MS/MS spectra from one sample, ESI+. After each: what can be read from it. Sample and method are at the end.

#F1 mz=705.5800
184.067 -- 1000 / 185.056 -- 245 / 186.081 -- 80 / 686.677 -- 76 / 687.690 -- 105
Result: Best ion formula, uncertain: C40H82O7P+. A better scan would help confirm this. Much of the strong signal is not assigned to this ion. It comes off at 1105 s.

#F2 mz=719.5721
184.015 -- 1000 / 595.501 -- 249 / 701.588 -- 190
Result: Likely the lipid SM 34:1;O3 (C39H79N2O7P, [M+H]+). A better scan would help confirm this. (p = 0.77). It comes off at 1047 s.
Assigned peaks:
  184.015 C7H7NO3P+

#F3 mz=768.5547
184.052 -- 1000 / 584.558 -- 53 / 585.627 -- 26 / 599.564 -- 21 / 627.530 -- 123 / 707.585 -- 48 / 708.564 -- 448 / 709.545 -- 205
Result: Best ion formula, uncertain: C43H79NO8P+. It comes off at 1066 s.
Assigned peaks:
  709.545 C41H76NO6P+•

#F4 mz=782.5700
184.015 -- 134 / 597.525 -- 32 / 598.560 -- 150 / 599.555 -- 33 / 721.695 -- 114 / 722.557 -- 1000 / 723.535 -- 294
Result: Best ion formula, uncertain: C44H81NO8P+. A better scan would help confirm this. It comes off at 1143 s.

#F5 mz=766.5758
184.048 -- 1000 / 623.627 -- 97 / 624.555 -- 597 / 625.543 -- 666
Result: Best ion formula, uncertain: C44H81NO7P+. It comes off at 1119 s.

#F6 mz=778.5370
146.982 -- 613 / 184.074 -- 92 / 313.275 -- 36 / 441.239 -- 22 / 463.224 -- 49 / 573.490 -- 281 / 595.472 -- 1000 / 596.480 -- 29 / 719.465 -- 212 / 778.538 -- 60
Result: Best ion formula, uncertain: C42H78NNaO8P+. (p = 0.51). It comes off at 1074 s.
Assigned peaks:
  146.982 C2H5NaO4P+
  463.224 C23H37NaO6P+
  719.465 C39H69NaO8P+ loss of C3H9N
  778.538 C42H78NNaO8P+ (precursor)

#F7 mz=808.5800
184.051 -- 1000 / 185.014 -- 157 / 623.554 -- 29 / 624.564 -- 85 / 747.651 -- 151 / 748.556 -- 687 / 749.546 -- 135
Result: Best ion formula, uncertain: C46H81NO8P+. The selected precursor is its M+2 isotope peak. (p = 0.66). It comes off at 1058 s.

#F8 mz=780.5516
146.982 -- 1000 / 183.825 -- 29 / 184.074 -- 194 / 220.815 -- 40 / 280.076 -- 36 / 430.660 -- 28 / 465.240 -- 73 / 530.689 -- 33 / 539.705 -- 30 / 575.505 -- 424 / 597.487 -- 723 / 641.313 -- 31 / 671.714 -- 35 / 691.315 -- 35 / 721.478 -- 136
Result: C42H80NNaO8P+; most likely C42H80NO8P as [M+Na]+. No structure assigned. (p = 0.82). It comes off at 1143 s.
Assigned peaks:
  146.982 C2H5NaO4P+
  465.240 C23H39NaO6P+
  721.478 C39H71NaO8P+ loss of C3H9N

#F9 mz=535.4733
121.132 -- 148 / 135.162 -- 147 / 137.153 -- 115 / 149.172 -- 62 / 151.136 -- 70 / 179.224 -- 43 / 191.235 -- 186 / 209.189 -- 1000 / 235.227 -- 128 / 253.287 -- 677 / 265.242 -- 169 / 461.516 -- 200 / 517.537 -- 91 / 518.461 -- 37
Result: Best ion formula, uncertain: C34H63O4+. A better scan would help confirm this. It comes off at 1080 s.

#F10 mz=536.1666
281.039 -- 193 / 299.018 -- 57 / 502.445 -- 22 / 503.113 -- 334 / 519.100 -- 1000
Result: Likely siloxane background ion. A better scan would help confirm this. (p = 0.93). It comes off at 1121 s.

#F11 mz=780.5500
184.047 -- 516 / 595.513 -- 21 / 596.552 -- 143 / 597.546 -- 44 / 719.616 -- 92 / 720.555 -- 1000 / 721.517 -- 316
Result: Best ion formula, uncertain: C44H79NO8P+. It comes off at 1055 s.

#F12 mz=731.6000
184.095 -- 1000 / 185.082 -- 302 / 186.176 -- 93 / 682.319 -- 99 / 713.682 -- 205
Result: Best ion formula, uncertain: C41H82N2O6P+. The selected precursor is its M+2 isotope peak. It comes off at 1114 s.

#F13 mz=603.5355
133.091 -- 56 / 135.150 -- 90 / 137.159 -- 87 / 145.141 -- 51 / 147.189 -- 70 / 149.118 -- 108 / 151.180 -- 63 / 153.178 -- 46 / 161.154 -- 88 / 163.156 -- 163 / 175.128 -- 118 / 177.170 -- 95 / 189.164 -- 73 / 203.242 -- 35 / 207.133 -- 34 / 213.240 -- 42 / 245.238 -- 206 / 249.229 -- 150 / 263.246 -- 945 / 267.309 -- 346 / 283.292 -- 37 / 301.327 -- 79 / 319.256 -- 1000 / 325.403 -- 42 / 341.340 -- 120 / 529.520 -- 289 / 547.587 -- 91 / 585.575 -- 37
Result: Best ion formula, uncertain: C39H71O4+. It comes off at 1038 s.

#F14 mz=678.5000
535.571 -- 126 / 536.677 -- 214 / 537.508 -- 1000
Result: Best ion formula, uncertain: C44H69ClNO2+. A better scan would help confirm this. It comes off at 1083 s.

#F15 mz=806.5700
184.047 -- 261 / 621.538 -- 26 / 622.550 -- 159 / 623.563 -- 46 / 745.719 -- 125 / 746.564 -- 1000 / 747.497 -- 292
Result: C46H81NO8P+; most likely C46H80NO8P as [M+H]+. No structure assigned. A better scan would help confirm this. (p = 0.78). It comes off at 1056 s.
Assigned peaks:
  623.563 C39H75O5+
  746.564 C45H79O6P+•
  747.497 C43H72O8P+ loss of C3H9N

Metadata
Source: Homo sapiens
Instrument: LTQ Velos ETD
Method: LC-MS/MS lipidomics, positive mode
Material: blood plasma
Study: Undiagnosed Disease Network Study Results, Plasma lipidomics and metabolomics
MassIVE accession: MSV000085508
